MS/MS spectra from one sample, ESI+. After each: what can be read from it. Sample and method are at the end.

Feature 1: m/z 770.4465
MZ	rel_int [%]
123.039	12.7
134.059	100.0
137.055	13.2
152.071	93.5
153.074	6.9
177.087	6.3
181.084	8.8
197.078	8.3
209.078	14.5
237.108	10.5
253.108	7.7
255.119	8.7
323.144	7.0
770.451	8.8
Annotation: Best ion formula, uncertain: C43H64NO11+. Class: Prenol lipids. RT 4.5 min.
Chance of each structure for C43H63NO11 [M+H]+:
  14% CNc1ccccc1C(=O)OC1CC2(C)C(O)CC3(C)C4(C)CCC5C(C)(CO)C(OC6OCC(O)C(O)C6O)CCC5(C)C4CC4OC43C2CC1(C)C=O
  86% none of these

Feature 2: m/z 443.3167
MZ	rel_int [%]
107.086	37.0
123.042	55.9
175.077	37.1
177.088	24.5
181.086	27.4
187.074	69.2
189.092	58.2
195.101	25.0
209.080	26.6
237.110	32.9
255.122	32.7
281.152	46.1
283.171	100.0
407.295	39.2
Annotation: Mass differences fit 2 H2O to 407.295. Best ion formula, uncertain: C28H43O4+. RT 6.1 min.

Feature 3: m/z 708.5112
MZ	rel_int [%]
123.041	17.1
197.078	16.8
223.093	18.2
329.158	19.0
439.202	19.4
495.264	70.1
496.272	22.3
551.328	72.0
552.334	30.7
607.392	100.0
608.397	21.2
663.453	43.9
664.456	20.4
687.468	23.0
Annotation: Mass differences fit C2H7N to 663.453. RT 8.7 min.

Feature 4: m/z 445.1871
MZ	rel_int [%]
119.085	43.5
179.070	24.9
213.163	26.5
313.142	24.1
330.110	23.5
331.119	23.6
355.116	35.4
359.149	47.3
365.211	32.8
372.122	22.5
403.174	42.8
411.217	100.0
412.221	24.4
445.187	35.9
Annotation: Mass differences fit C2H2O to 403.174, C5H8O4 to 313.142. RT 4.3 min.

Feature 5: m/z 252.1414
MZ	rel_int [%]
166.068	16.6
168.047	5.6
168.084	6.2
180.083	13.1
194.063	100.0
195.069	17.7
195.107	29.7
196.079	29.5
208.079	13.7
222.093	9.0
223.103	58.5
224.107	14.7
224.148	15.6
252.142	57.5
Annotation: Mass differences fit C4H8 to 196.079. Best ion formula, uncertain: C14H22NOS+. RT 4.3 min.
Chance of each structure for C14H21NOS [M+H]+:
  19% CCC(CC)c1nc2c(s1)C(=O)CC(C)(C)C2
  81% none of these

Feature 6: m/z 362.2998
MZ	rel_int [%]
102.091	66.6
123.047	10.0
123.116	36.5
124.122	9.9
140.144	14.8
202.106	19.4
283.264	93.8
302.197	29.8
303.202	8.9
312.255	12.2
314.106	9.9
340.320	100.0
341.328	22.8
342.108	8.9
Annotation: Small ions: 140.144 C9H18N+. RT 4.9 min.

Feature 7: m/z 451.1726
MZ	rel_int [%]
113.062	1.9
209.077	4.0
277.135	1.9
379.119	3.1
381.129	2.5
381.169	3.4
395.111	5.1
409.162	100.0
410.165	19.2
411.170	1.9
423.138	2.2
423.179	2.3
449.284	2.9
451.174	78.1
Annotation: Mass differences fit C2H2O to 409.162. Best ion formula, uncertain: C24H28NaO7+. RT 4.8 min.
Chance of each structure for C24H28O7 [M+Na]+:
  18% COc1cc(CC(C)C(C)C(=O)c2ccc(OC(C)=O)c(OC)c2)ccc1OC(C)=O
  5% COc1cc2c(c(OC(C)=O)c1OC)-c1c(cc3c(c1OC)OCO3)CC(C)C(C)C2
  3% COc1cc(CC2COCC2Cc2ccc(OC(C)=O)c(OC)c2)ccc1OC(C)=O (in silico)
  74% none of these

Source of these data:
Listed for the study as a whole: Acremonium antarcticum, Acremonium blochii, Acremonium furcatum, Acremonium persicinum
Instrument: impact HD
Preparation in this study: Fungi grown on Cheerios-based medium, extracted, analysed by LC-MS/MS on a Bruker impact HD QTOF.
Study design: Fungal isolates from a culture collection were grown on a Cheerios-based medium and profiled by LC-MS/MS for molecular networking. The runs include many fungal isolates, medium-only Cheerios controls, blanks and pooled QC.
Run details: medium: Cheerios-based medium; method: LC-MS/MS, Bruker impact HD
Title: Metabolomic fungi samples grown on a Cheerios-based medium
Keywords: Metabolomic, fungi, Microbes, Cheerios
MassIVE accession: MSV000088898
